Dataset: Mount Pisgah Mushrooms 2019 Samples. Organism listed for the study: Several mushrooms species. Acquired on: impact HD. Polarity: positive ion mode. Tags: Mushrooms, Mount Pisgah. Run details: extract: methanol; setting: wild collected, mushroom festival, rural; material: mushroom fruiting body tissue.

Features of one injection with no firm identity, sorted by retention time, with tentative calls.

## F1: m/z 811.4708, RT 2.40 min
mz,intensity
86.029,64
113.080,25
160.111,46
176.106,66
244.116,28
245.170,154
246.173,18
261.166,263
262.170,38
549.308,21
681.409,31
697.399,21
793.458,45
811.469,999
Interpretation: Precursor loses H2O to 793.458. By mass alone: 160.111 C11H14N+.

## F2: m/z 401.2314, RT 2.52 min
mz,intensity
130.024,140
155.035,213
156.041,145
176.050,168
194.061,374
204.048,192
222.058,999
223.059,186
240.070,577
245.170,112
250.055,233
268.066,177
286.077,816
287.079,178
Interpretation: By mass alone: 155.035 C7H7O4+.

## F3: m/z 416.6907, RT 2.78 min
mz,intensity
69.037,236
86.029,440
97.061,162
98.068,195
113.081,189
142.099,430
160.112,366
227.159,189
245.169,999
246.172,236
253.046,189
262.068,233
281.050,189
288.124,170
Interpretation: By mass alone: 160.112 C11H14N+.

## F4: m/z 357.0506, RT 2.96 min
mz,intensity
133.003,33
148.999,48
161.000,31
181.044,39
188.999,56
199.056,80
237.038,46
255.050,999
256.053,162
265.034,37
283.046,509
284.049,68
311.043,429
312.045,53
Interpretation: Tentative formulas, best first: C15H18ClN2O2S2+, score 0.39.

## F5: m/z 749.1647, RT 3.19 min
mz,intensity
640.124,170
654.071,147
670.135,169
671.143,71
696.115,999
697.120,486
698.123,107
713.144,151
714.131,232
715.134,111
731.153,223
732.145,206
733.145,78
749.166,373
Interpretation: Precursor loses H2O to 731.153, 2 H2O to 713.144. Tentative formulas, best first: C28H34FN4O17S+, score 0.53; C29H35FN2O18P+, score 0.47. If right, neutral C28H33FN4O17S, [M+H]+. Under C28H34FN4O17S+: main product ions: 731.153 C28H32FN4O16S+, 713.144 C28H30FN4O15S+, 696.115 C28H27FN3O15S+, 670.135 C27H29FN3O14S+, 654.071 C25H21FN3O15S+.

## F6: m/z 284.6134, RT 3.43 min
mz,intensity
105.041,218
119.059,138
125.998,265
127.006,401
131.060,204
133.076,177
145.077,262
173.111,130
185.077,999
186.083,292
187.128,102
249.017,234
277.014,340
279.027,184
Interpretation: No annotation.

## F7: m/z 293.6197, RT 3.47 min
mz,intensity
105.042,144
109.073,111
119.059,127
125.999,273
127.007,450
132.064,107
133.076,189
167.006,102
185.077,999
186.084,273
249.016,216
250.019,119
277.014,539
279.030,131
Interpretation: Unknown.

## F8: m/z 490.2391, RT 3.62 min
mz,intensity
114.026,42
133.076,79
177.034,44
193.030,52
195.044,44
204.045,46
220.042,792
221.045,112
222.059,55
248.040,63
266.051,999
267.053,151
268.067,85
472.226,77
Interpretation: By mass alone: 133.076 C8H9N2+. Tentative formulas, best first: C25H36N3O5S+, score 0.15.

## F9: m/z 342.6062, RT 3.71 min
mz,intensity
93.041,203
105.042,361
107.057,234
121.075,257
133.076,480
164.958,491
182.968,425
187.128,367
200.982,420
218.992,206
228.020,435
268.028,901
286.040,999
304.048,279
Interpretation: By mass alone: 133.076 C8H9N2+.

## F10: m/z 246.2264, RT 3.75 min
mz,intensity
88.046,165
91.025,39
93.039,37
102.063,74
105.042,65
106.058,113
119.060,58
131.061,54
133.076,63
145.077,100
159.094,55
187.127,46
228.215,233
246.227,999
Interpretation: Precursor loses H2O to 228.215.

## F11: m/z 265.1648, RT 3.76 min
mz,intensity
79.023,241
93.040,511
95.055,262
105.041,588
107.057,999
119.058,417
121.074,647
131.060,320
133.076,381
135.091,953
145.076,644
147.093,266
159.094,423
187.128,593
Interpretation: By mass alone: 145.076 C9H9N2+, 135.091 C8H11N2+, 133.076 C8H9N2+, 131.060 C8H7N2+.

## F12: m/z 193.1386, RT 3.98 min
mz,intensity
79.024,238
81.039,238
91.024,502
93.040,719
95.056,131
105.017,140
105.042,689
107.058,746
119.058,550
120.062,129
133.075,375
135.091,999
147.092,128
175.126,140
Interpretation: Precursor loses H2O to 175.126.

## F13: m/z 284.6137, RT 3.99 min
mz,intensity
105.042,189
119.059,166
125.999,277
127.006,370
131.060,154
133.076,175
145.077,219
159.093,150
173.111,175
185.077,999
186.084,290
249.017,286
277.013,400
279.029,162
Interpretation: Not annotated.

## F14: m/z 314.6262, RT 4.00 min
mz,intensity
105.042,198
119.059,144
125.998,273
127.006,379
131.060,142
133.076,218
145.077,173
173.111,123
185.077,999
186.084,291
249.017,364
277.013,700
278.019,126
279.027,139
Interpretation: Unknown.

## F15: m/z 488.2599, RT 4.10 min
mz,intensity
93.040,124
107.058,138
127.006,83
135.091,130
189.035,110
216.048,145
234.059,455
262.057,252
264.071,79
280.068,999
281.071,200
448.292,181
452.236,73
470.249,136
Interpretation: Precursor loses H2O to 470.249. By mass alone: 135.091 C8H11N2+.

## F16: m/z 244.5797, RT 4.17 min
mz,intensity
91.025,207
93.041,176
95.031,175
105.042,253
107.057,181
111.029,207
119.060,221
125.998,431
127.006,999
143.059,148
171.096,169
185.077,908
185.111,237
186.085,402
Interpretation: No annotation.

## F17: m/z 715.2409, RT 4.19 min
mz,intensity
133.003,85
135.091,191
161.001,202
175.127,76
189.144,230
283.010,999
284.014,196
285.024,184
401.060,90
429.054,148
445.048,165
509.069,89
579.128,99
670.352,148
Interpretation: By mass alone: 135.091 C8H11N2+.

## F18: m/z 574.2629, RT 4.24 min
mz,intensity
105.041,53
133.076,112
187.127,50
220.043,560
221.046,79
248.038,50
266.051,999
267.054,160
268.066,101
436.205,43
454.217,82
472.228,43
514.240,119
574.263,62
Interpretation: Precursor loses C2H4O2 to 514.240. By mass alone: 133.076 C8H9N2+.

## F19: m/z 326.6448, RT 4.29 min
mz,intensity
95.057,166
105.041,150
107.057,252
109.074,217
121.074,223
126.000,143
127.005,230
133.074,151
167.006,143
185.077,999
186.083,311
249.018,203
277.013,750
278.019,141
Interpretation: Unknown.

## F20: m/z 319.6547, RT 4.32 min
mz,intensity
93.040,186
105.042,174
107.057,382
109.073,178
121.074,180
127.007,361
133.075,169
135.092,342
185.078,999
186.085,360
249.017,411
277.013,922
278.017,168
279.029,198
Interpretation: Unassigned.

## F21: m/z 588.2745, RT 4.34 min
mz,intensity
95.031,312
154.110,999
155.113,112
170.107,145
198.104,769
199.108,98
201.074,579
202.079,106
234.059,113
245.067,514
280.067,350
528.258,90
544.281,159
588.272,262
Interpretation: Precursor loses CO2 to 544.281.

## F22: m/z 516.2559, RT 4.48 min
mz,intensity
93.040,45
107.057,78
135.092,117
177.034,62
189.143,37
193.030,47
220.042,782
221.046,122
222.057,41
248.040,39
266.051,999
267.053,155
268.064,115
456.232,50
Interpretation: By mass alone: 135.092 C8H11N2+. Tentative formulas, best first: C23H38N3O10+, score 0.26.

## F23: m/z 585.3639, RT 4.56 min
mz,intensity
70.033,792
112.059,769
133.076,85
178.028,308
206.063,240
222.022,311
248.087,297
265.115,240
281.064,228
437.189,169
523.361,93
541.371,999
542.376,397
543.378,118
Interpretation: Precursor loses CO2 to 541.371. By mass alone: 133.076 C8H9N2+.

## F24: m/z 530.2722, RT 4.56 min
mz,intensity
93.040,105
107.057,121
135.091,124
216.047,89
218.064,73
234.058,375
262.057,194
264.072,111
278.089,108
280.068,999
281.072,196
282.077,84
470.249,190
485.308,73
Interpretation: Precursor loses C2H4O2 to 470.249. By mass alone: 135.091 C8H11N2+.

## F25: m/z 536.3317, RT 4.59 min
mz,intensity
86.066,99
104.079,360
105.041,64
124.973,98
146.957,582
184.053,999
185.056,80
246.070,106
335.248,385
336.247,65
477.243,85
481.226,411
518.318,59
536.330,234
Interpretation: Not annotated.

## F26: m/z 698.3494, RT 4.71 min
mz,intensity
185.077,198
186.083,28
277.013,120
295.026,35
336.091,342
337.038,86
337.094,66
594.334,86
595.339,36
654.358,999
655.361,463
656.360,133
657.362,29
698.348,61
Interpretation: Best ion formula, uncertain: C32H49N7NaO9+.
Peak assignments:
654.358 = C31H49N7NaO7+
698.348 = C32H49N7NaO9+ precursor

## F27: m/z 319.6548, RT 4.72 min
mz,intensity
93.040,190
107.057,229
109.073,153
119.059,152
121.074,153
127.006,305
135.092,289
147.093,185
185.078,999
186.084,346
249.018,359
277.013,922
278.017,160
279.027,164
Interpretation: No confident match or formula.

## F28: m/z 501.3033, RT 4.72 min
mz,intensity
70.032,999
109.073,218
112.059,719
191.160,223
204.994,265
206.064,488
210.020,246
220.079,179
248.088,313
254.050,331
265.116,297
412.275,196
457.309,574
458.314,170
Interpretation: Not annotated.

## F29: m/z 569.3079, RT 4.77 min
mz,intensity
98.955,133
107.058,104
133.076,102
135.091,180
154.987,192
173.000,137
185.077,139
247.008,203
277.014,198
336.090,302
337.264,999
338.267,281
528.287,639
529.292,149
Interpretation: By mass alone: 135.091 C8H11N2+, 133.076 C8H9N2+.
